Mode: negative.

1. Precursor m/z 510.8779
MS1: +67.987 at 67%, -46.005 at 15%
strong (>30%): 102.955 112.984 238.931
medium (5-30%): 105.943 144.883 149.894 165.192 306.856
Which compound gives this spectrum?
Reads as inorganic or metal-containing ion. Confidence 0.80. Observed at 12.9 min. Collision energy 25.

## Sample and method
Species: Mus musculus
Instrument: Thermo Q Exactive Plus Orbitrap
Genotype: wild type
Time: 16 weeks
Method: negative mode, reversed phase C18
Material: liver
Treatment: normal diet
Sample: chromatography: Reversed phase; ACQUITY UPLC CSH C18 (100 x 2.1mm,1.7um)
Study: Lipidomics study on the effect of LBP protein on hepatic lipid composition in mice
